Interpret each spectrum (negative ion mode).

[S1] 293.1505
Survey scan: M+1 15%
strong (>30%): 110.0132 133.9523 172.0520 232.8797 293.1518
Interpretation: Best ion formula, uncertain: C15H21N2O4-. Retention time: 503 s. Energy setting: 53.

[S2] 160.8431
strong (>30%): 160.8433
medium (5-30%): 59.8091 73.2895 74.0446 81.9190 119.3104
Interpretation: Reads as inorganic or metal-containing ion. This scan alone may not settle the call. (p = 0.78). Retention time: 31 s. Energy setting: 53.

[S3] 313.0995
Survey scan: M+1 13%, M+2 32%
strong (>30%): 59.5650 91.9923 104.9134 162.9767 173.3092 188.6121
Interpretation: Best ion formula, uncertain: C17H14FN2O3-. Some main peaks are unassigned, so the spectrum may be mixed. Retention time: 68 s. Energy setting: 53.

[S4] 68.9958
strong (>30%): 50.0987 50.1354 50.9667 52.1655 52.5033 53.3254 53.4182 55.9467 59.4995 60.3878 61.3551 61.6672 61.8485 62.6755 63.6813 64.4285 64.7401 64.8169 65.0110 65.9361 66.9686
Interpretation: Reads as inorganic or metal-containing ion. (p = 0.65). Retention time: 506 s. Energy setting: 53.

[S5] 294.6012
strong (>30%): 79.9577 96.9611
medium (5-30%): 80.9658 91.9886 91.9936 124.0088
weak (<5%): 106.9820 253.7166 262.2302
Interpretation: Reads as inorganic or metal-containing ion. (p = 0.80). Retention time: 519 s. Energy setting: 53.

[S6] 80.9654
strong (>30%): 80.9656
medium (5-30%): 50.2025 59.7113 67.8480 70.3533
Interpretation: Best ion formula, uncertain: HO3S-. Possibly formed in the source. The spectrum may be mixed. Retention time: 391 s. Energy setting: 53.

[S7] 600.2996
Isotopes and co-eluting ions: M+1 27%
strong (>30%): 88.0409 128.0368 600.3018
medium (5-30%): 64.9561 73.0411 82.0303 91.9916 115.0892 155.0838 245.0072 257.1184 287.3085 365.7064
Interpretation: Fragments with one fitting formula: 88.0409 C3H6NO2-, 82.0303 C4H4NO-, 73.0411 C2H5N2O-. No formula scored well. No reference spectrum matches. Retention time: 638 s. Energy setting: 53.

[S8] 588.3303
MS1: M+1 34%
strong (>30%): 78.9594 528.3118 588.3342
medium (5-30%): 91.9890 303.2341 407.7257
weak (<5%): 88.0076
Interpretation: Tentatively the lipid LPC 20:4 (C28H50NO7P, [M+HCOO]-). (p = 0.55). Retention time: 532 s. Energy setting: 53.
Peak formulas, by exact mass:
  78.9594 O3P-
  303.2341 C20H31O2-
  588.3342 precursor

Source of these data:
Sample origin: Mus musculus
Mass spectrometer: Thermo Q Exactive Orbitrap
Time: 4 h after injection
Treatment: intracerebroventricular leptin
Material: duodenum intestinal content
Dose: 3 µg per mouse
Sample: sample source: Intestinal content; chromatography: HILIC; Merck SeQuant ZIC-HILIC (150 x 2.1 mm, 5 µm)
Project: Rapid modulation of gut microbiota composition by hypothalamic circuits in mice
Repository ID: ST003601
